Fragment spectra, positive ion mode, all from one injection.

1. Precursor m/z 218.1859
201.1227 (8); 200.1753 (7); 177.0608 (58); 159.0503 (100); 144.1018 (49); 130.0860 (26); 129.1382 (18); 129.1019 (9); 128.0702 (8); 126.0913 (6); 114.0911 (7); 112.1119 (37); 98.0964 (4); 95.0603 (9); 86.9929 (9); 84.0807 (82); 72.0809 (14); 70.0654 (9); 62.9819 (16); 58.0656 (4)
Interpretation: Ion C10H24N3O2+, likely [M+H]+ of C10H23N3O2; structure open. Observed at 0.2 min.
Fragment ions: m/z 58.0656 C3H8N+; m/z 70.0654 C4H8N+; m/z 72.0809 C4H10N+; m/z 84.0807 C5H10N+; m/z 95.0603 C5H7N2+; m/z 98.0964 C6H12N+; m/z 112.1119 C7H14N+; m/z 114.0911 C6H12NO+; m/z 126.0913 C7H12NO+ (loss of C3H12N2O); m/z 129.1019 C6H13N2O+ (loss of C4H11NO); m/z 129.1382 C7H17N2+ (loss of C3H7NO2); m/z 130.0860 C6H12NO2+ (loss of C4H12N2); m/z 144.1018 C7H14NO2+ (loss of C3H10N2); m/z 200.1753 C10H22N3O+ (loss of H2O)
Candidates for C10H23N3O2 [M+H]+, with the chance of each: Spermic acid 1, NCCCNCCCCNCCC(=O)O, p=0.38; 3-hydroxypropionyl spermidine, NCCCNCCCCNC(=O)CCO, p=0.05; none of these, p=0.57

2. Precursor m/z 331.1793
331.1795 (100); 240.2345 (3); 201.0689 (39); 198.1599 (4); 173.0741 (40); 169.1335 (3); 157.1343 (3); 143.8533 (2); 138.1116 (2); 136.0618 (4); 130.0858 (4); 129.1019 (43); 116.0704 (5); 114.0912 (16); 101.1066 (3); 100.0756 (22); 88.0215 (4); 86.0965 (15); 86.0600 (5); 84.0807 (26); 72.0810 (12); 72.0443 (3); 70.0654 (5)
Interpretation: By mass alone: 169.1335 C9H17N2O+, 130.0858 C6H12NO2+, 129.1019 C6H13N2O+, 116.0704 C5H10NO2+, 114.0912 C6H12NO+, 101.1066 C5H13N2+, 100.0756 C5H10NO+, 86.0965 C5H12N+, 86.0600 C4H8NO+, 84.0807 C5H10N+, 72.0810 C4H10N+, 72.0443 C3H6NO+, 70.0654 C4H8N+. Commonly read as 86.0965 (leucine or isoleucine immonium), 84.0807 (lysine or pipecolate immonium), though other structures fit. Candidate ion formulas, none certain: C14H27N4O3S+ (91% of fragment height). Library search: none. Observed at 0.4 min.

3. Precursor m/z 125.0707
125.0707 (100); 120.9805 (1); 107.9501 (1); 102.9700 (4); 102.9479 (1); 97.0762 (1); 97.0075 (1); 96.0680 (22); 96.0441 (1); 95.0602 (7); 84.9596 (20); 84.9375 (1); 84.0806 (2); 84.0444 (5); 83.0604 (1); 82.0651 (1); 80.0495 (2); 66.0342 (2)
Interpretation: Ion C6H9N2O+, likely [M+H]+ of C6H8N2O; structure open. Observed at 0.5 min.
Fragment ions: m/z 66.0342 C4H4N+ (loss of C2H5NO); m/z 80.0495 C5H6N+ (loss of CH3NO); m/z 82.0651 C5H8N+ (loss of HNCO); m/z 83.0604 C4H7N2+ (loss of C2H2O); m/z 84.0444 C4H6NO+ (loss of C2H3N); m/z 95.0602 C5H7N2+ (loss of CH2O); m/z 96.0441 C5H6NO+ (loss of CH3N); m/z 97.0762 C5H9N2+ (loss of CO); m/z 125.0707 precursor

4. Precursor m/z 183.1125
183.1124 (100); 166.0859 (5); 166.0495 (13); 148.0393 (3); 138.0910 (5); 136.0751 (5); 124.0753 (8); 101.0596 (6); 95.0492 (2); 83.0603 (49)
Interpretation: Ion C9H15N2O2+, likely [M+H]+ of C9H14N2O2; structure open. Observed at 0.5 min.
Fragment ions: m/z 83.0603 C4H7N2+; m/z 95.0492 C6H7O+ (loss of C3H8N2O); m/z 101.0596 C5H9O2+ (loss of C4H6N2); m/z 124.0753 C7H10NO+ (loss of C2H5NO); m/z 136.0751 C8H10NO+ (loss of CH5NO); m/z 138.0910 C8H12NO+ (loss of CH3NO); m/z 166.0859 C9H12NO2+ (loss of NH3); m/z 183.1124 precursor

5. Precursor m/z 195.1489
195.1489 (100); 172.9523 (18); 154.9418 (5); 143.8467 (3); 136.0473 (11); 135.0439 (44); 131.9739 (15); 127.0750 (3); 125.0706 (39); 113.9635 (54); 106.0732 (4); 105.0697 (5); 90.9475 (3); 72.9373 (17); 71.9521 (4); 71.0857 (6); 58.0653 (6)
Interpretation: Best ion formula, uncertain: C11H19N2O+. This ion alone may not settle the call. Observed at 0.7 min.

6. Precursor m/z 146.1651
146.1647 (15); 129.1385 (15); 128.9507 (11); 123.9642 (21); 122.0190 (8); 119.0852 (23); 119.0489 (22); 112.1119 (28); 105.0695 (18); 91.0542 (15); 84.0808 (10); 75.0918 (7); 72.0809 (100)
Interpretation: [M+H]+ of C7H19N3, probably spermidine, NCCCCNCCCN. Observed at 2.6 min.

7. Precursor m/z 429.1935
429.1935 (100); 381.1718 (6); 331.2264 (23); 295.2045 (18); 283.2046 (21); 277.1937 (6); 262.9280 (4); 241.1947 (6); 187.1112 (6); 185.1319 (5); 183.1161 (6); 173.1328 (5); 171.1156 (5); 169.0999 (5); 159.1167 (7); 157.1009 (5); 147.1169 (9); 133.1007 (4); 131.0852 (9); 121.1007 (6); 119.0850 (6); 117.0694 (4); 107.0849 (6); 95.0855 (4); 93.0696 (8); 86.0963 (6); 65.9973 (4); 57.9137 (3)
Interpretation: By mass alone: 173.1328 C13H17+, 159.1167 C12H15+, 157.1009 C12H13+, 147.1169 C11H15+, 133.1007 C10H13+, 131.0852 C10H11+, 121.1007 C9H13+, 119.0850 C9H11+, 117.0694 C9H9+, 107.0849 C8H11+, 95.0855 C7H11+, 93.0696 C7H9+, 86.0963 C5H12N+. Commonly read as 86.0963 (leucine or isoleucine immonium), though other structures fit. No confident formula. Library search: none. Observed at 2.8 min.

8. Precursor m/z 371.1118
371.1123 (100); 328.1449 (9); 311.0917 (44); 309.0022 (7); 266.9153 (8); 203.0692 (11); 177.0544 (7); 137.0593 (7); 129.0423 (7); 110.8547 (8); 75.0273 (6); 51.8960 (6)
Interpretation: Best ion formula, uncertain: C20H19O7+. Observed at 3.8 min.
Fragment ions: m/z 137.0593 C8H9O2+; m/z 177.0544 C10H9O3+; m/z 203.0692 C12H11O3+; m/z 311.0917 C18H15O5+ (loss of C2H4O2); m/z 371.1123 precursor

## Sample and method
Species: Rattus norvegicus
Mass spectrometer: Q Exactive
Method: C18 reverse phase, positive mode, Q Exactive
Extract: 50% MeOH
Setting: site MI
Material: cecum
Title: CMI - SEED - Cecum Metabolomics
MassIVE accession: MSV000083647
